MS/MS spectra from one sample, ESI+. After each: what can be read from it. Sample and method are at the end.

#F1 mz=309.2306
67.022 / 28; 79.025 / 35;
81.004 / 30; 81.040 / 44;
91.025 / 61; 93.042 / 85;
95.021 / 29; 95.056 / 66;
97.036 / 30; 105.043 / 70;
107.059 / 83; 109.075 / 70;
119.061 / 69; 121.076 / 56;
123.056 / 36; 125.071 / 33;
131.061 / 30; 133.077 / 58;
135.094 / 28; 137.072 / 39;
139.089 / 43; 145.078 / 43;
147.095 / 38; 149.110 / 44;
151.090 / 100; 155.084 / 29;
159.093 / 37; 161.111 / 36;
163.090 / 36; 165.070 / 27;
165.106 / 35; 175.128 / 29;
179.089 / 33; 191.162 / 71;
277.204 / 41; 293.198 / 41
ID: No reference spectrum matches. Formula: undetermined. Neutral losses: CH4O to 277.204. Small ions: 121.076 C7H9N2+, 119.061 C7H7N2+. Elutes at 283 s.

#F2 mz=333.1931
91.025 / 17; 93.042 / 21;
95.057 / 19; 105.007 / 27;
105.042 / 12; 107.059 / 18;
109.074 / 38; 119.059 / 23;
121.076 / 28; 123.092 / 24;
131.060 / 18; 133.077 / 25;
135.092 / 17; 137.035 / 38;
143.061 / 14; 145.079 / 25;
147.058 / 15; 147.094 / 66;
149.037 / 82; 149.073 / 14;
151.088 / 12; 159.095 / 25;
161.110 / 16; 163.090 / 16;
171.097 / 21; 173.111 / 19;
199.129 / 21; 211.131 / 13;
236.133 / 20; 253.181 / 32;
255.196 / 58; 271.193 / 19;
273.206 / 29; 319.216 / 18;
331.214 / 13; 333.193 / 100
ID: Best ion formula, uncertain: C17H25N4O3+. This scan alone may not settle the call. Elutes at 282 s.

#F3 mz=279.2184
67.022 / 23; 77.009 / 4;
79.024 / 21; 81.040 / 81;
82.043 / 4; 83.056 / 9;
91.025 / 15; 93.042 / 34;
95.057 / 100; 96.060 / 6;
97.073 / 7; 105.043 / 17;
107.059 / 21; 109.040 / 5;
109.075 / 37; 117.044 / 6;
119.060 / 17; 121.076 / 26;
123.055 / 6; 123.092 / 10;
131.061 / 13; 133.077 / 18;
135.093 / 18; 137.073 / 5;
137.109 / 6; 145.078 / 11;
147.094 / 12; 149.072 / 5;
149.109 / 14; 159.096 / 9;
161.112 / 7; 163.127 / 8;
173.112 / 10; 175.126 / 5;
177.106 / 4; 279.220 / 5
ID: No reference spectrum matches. Formula: undetermined. Small ions: 123.092 C7H11N2+, 121.076 C7H9N2+, 119.060 C7H7N2+, 109.040 C5H5N2O+. Elutes at 307 s.

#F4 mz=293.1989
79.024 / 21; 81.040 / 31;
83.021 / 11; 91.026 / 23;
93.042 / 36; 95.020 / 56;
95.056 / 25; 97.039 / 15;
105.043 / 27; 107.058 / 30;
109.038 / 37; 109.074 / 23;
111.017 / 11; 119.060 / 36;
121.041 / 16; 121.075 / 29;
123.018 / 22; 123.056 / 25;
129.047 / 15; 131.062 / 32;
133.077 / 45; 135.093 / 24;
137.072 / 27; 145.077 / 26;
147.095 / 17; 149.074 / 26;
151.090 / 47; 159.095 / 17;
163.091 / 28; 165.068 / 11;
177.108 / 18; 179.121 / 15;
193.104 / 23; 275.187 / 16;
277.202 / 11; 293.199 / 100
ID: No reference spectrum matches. Formula: undetermined. Neutral losses: H2O to 275.187. Small ions: 119.060 C7H7N2+. Elutes at 296 s.

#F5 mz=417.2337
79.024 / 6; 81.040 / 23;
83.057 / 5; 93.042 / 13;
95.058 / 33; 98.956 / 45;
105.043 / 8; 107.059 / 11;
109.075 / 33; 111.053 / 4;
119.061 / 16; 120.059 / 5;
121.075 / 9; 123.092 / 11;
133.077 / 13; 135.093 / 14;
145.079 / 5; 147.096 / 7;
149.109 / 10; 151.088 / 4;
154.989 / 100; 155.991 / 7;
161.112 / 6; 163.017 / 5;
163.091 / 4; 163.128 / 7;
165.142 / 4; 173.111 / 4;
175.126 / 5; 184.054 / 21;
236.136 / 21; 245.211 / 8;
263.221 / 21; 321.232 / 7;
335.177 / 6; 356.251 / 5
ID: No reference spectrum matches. Formula: undetermined. Small ions: 123.092 C7H11N2+, 121.075 C7H9N2+, 109.075 C6H9N2+. Elutes at 305 s.

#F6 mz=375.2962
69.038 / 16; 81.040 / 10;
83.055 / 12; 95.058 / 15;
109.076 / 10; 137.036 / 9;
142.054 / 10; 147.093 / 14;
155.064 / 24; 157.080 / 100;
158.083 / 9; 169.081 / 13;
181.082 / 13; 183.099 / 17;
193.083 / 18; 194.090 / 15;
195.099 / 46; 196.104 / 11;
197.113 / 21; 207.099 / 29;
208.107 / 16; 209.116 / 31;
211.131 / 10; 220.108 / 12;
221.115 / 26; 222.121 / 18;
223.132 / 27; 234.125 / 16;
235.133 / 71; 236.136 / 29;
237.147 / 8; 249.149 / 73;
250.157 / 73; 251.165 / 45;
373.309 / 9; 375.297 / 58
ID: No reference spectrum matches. Formula: undetermined. Small ions: 109.076 C6H9N2+. Elutes at 296 s.

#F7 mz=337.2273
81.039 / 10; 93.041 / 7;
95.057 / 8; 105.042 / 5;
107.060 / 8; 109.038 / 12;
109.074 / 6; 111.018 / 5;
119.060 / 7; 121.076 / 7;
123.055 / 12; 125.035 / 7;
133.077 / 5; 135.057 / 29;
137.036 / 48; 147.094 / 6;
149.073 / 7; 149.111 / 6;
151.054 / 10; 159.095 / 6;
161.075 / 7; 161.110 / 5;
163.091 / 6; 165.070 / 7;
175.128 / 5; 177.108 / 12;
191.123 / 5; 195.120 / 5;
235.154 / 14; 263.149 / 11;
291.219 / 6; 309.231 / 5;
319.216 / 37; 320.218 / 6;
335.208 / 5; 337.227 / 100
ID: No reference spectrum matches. Formula: undetermined. Neutral losses: H2O to 319.216, CO to 309.231. Small ions: 121.076 C7H9N2+, 119.060 C7H7N2+, 107.060 C6H7N2+. Elutes at 284 s.

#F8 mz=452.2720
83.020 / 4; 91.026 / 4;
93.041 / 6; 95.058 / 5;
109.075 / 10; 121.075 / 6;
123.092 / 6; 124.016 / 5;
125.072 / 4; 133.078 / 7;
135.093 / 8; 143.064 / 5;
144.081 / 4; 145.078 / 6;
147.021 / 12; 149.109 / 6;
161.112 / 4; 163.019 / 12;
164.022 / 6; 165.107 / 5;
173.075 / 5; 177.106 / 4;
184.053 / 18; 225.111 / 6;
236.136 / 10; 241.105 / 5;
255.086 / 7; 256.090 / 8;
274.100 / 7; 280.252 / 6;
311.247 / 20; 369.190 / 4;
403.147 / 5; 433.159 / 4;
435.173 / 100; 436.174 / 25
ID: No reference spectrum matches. Formula: undetermined. Small ions: 123.092 C7H11N2+, 121.075 C7H9N2+. Elutes at 283 s.

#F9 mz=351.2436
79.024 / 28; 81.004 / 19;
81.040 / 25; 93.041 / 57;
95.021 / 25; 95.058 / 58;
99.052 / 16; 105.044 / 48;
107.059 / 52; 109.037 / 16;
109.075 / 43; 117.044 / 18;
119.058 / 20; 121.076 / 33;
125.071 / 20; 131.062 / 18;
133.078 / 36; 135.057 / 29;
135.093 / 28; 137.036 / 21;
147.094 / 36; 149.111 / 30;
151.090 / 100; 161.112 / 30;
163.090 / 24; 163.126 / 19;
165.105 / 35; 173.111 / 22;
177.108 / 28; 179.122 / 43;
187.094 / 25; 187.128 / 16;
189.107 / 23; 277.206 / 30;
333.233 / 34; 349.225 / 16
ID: Best ion formula, uncertain: C23H31N2O+. This scan alone may not settle the call. Some main peaks are unassigned, so the spectrum may be mixed. Elutes at 294 s.

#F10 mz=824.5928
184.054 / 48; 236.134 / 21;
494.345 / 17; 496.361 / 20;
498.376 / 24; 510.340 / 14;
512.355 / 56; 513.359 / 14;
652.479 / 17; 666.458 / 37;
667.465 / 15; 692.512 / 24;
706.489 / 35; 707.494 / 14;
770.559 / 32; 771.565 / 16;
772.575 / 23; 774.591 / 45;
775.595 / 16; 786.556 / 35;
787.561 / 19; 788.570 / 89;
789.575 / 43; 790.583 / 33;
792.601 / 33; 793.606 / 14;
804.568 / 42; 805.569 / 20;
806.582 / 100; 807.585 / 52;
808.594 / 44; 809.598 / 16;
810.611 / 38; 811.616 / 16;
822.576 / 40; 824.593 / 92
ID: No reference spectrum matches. Formula: undetermined. Neutral losses: H2O to 806.582, 2 H2O to 788.570, 3 H2O to 770.559. Elutes at 306 s.

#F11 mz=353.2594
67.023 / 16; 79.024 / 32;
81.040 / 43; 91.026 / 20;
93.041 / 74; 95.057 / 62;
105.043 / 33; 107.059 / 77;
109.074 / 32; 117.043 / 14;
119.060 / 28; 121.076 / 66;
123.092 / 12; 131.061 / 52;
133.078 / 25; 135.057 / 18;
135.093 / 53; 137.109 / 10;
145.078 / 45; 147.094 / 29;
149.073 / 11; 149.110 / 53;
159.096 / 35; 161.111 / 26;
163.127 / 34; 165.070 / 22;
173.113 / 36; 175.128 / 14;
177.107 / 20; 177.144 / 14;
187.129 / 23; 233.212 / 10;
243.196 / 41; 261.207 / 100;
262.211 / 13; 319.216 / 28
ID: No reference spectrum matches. Formula: undetermined. Small ions: 123.092 C7H11N2+, 121.076 C7H9N2+, 119.060 C7H7N2+. Elutes at 288 s.

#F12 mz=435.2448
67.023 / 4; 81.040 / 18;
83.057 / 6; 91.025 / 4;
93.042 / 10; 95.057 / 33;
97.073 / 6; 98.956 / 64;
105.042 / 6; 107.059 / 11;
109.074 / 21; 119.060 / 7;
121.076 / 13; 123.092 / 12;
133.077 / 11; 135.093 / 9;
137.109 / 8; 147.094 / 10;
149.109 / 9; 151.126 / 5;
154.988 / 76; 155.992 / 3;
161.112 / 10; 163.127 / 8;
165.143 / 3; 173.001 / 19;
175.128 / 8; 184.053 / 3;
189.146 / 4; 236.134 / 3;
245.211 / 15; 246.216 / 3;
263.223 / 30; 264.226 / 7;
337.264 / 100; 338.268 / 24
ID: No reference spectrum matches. Formula: undetermined. Small ions: 123.092 C7H11N2+, 121.076 C7H9N2+, 119.060 C7H7N2+. Elutes at 304 s.

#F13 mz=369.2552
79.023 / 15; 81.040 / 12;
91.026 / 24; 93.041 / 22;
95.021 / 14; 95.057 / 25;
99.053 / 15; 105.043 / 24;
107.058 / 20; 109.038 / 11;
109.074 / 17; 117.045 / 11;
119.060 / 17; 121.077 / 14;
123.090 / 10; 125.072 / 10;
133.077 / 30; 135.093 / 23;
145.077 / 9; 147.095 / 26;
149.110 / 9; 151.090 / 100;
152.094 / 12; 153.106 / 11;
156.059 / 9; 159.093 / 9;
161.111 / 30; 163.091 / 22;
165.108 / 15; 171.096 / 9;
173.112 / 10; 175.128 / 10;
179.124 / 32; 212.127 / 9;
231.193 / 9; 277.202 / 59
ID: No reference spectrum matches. Formula: undetermined. Small ions: 119.060 C7H7N2+, 117.045 C7H5N2+. Elutes at 295 s.

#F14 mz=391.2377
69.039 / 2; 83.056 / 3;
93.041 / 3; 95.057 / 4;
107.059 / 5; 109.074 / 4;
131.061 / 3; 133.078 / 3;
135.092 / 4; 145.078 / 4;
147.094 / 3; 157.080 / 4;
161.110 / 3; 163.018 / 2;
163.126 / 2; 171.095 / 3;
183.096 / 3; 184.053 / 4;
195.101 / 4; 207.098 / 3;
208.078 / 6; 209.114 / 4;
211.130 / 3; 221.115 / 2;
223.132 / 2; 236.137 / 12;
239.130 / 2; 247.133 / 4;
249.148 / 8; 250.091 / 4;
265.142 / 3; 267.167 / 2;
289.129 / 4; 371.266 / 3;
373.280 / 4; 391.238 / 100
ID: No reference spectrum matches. Formula: undetermined. Small ions: 131.061 C8H7N2+. Elutes at 295 s.

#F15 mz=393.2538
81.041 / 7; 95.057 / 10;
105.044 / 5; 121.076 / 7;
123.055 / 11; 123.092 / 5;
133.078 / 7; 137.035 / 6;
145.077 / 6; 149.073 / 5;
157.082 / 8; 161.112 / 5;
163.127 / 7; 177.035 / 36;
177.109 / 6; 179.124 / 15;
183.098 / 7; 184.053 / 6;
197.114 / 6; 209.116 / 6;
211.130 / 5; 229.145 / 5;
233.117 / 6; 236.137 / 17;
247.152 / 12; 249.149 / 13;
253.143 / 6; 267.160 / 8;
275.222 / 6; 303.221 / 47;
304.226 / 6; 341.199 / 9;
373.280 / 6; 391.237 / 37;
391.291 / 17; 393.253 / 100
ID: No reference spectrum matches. Formula: undetermined. Small ions: 123.092 C7H11N2+, 121.076 C7H9N2+, 105.044 C6H5N2+. Elutes at 289 s.

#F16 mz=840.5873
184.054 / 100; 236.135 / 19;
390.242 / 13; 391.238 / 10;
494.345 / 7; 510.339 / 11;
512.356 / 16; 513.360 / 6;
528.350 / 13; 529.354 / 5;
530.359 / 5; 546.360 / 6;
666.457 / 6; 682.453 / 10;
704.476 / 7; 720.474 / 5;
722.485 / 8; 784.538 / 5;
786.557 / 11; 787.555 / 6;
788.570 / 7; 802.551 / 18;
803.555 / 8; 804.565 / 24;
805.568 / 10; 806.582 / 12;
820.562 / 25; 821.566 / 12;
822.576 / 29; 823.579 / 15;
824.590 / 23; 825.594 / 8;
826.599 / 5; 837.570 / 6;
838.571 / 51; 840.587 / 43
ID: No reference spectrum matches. Formula: undetermined. Neutral losses: H2O to 822.576, 2 H2O to 804.565, 3 H2O to 786.557. Elutes at 297 s.

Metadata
Organism: Suillellus amygdalinus
Acquired on: impact HD
Extract: methanol
Setting: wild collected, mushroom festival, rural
Material: mushroom fruiting body tissue
Dataset: Mount Pisgah Mushrooms 2019 Samples
